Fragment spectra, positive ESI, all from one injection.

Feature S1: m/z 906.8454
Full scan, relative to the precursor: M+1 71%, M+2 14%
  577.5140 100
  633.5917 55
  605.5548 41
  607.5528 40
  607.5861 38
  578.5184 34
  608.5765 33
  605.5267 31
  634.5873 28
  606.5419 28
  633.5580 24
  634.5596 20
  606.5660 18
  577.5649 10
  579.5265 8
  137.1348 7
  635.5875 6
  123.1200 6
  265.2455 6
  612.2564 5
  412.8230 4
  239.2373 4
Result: The ion is C57H112NO6+. A better scan would help confirm this. Elutes at 10.1 min. Energy setting: 20.

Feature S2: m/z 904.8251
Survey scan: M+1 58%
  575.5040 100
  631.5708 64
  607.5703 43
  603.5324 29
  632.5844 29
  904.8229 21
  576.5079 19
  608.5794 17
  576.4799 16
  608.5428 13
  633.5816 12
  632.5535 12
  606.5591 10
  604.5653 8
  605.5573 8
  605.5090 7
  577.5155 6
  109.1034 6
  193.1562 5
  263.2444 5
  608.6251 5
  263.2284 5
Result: The ion is C57H110NO6+. A better scan would help confirm this. Estimated probability 0.93. Elutes at 9.9 min. Energy setting: 20.
Assigned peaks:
  904.8229: C57H110NO6+ (precursor)
  633.5816: C41H77O4+
  632.5844: C37H78NO6+
  604.5653: C39H74NO3+
  603.5324: C39H71O4+
  575.5040: C37H67O4+

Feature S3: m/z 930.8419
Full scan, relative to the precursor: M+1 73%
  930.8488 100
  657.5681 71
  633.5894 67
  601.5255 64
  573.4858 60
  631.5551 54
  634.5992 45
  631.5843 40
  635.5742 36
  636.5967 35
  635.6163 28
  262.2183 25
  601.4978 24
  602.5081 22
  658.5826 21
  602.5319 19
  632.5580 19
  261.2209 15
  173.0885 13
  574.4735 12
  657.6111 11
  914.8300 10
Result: The ion is C59H112NO6+. A better scan would help confirm this. Estimated probability 0.93. Elutes at 10.0 min. Energy setting: 20.
Assigned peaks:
  930.8488: C59H112NO6+ (precursor)
  914.8300: C59H110O6+•
  657.5681: C42H75NO4+•
  631.5843: C38H79O6+
  631.5551: C40H73NO4+•
  602.5319: C35H72NO6+
  573.4858: C37H65O4+
  261.2209: C18H29O+

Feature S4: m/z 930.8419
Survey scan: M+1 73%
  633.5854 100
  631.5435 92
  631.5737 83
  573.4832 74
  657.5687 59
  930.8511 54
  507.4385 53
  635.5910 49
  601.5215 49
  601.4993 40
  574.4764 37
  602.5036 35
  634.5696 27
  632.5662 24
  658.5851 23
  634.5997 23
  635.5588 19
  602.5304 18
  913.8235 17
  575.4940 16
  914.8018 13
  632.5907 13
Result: The ion is C59H112NO6+. Elutes at 9.9 min. Energy setting: 20.

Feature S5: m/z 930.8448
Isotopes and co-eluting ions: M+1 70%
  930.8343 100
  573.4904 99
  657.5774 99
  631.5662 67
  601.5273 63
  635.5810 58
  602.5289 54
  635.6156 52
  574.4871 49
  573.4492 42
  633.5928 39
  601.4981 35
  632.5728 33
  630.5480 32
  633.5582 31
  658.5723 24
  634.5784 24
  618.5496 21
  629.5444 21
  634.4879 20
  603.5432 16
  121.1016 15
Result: The ion is C59H112NO6+. Class: Glycerolipids. A better scan would help confirm this. Estimated probability 0.93. Elutes at 10.0 min. Energy setting: 20.
Assigned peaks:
  634.5784: C40H76NO4+
  632.5728: C41H76O4+•
  631.5662: C41H75O4+
  630.5480: C40H72NO4+
  602.5289: C39H70O4+•
  573.4904: C37H65O4+
  121.1016: C9H13+

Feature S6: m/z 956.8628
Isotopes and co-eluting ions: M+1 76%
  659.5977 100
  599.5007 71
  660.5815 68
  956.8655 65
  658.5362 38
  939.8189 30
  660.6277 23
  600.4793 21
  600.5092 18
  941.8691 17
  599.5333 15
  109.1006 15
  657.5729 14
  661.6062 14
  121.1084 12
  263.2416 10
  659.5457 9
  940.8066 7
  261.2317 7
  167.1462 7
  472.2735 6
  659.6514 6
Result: The ion is C61H114NO6+. A better scan would help confirm this. Estimated probability 0.94. Elutes at 10.1 min. Energy setting: 20.
Assigned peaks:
  956.8655: C61H114NO6+ (precursor)
  660.6277: C43H82NO3+
  659.5977: C43H79O4+
  657.5729: C42H75NO4+•
  600.5092: C39H68O4+•
  599.5007: C39H67O4+
  109.1006: C8H13+

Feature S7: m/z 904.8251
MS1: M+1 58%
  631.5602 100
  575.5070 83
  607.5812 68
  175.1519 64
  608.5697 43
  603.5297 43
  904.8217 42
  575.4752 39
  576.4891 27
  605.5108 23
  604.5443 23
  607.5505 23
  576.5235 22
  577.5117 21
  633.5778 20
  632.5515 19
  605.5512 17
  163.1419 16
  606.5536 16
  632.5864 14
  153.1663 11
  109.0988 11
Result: The ion is C57H110NO6+. A better scan would help confirm this. Elutes at 9.9 min. Energy setting: 20.

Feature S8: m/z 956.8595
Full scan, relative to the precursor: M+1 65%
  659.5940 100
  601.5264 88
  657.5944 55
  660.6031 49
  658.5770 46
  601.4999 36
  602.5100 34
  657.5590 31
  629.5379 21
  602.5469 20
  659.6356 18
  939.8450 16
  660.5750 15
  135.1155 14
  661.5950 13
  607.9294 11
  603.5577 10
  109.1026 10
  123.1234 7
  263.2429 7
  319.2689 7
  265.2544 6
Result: The ion is C61H114NO6+. Class: Glycerolipids. A better scan would help confirm this. Estimated probability 0.95. Elutes at 9.9 min. Energy setting: 20.
Assigned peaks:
  660.6031: C43H80O4+•
  659.6356: C44H83O3+
  659.5940: C43H79O4+
  658.5770: C42H76NO4+
  629.5379: C40H71NO4+•
  603.5577: C36H75O6+

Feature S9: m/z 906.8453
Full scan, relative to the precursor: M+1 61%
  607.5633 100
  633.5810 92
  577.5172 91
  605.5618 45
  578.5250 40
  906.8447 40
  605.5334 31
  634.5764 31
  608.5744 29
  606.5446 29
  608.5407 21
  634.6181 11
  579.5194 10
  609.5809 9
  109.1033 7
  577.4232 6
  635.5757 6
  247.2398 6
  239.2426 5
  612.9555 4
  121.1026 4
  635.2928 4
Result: The ion is C57H112NO6+. A better scan would help confirm this. Estimated probability 0.97. Elutes at 10.1 min. Energy setting: 20.
Assigned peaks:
  906.8447: C57H112NO6+ (precursor)
  634.5764: C40H76NO4+
  633.5810: C41H77O4+
  609.5809: C39H77O4+
  607.5633: C39H75O4+
  606.5446: C38H72NO4+
  577.5172: C37H69O4+

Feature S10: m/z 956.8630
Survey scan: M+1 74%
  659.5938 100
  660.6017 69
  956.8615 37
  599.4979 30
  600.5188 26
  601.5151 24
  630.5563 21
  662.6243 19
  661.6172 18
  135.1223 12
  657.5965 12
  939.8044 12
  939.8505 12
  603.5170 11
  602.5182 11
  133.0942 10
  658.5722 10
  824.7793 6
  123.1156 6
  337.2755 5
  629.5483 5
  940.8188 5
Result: The ion is C61H114NO6+. A better scan would help confirm this. Estimated probability 0.96. Elutes at 9.9 min. Energy setting: 20.
Assigned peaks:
  956.8615: C61H114NO6+ (precursor)
  660.6017: C43H80O4+•
  659.5938: C43H79O4+
  630.5563: C41H74O4+•
  629.5483: C41H73O4+
  600.5188: C35H70NO6+
  337.2755: C21H37O3+

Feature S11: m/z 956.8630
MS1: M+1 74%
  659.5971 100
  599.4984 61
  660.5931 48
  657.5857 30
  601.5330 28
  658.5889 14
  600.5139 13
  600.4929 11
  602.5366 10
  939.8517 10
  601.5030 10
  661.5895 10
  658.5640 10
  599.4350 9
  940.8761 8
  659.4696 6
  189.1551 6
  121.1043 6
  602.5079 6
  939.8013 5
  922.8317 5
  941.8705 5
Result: The ion is C61H114NO6+. A better scan would help confirm this. Estimated probability 0.95. Elutes at 9.9 min. Energy setting: 20.
Assigned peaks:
  660.5931: C42H78NO4+
  659.5971: C43H79O4+
  657.5857: C43H77O4+
  600.5139: C39H68O4+•

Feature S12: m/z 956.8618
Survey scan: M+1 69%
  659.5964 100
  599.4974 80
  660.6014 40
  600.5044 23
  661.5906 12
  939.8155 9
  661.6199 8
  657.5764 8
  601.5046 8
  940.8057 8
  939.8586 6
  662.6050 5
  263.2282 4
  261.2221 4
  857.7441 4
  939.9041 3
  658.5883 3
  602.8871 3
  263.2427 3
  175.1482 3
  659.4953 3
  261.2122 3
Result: Ion C61H114NO6+, likely [M+NH4]+ of C61H110O6; structure open. A better scan would help confirm this. Estimated probability 0.91. Elutes at 10.0 min. Energy setting: 20.
Assigned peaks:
  659.5964: C43H79O4+

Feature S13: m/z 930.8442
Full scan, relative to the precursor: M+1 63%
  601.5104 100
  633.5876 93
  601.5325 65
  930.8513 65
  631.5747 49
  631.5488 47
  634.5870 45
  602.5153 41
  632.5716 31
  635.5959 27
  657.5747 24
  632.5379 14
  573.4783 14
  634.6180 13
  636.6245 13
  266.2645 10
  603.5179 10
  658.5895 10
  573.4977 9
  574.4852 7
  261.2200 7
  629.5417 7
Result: Best ion formula, uncertain: C59H112NO6+. A better scan would help confirm this. Elutes at 9.9 min. Energy setting: 20.

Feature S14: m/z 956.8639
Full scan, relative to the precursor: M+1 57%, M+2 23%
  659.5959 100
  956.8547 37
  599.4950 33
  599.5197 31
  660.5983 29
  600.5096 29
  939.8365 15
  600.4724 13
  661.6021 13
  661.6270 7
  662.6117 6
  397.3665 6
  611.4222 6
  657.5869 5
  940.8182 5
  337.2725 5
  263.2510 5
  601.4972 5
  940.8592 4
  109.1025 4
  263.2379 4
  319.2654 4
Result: Ion C61H114NO6+, likely [M+NH4]+ of C61H110O6; structure open. A better scan would help confirm this. Estimated probability 0.91. Elutes at 10.1 min. Energy setting: 20.
Assigned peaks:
  956.8547: C61H114NO6+ (precursor)
  939.8365: C61H111O6+ loss of NH3
  662.6117: C42H80NO4+
  659.5959: C43H79O4+
  600.5096: C39H68O4+•
  600.4724: C38H64O5+•
  397.3665: C25H49O3+
  337.2725: C21H37O3+
  263.2379: C18H31O+

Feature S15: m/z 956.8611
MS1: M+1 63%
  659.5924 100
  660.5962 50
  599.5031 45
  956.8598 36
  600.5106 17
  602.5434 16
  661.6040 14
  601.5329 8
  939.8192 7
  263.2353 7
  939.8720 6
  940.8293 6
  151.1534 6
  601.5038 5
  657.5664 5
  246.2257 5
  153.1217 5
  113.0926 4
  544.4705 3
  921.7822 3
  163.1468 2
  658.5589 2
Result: The ion is C61H114NO6+. Class: Glycerolipids. A better scan would help confirm this. Estimated probability 0.96. Elutes at 9.9 min. Energy setting: 20.
Assigned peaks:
  956.8598: C61H114NO6+ (precursor)
  940.8293: C60H110NO6+ loss of CH4
  661.6040: C42H79NO4+•
  600.5106: C39H68O4+•
  599.5031: C39H67O4+

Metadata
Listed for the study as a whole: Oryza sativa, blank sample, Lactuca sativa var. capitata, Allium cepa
Mass spectrometer: Waters Xevo G2 Q-Tof
Run details: tissue: caryopsis; organism: Oryza sativa; cultivar: Tachisuzuka
Dataset: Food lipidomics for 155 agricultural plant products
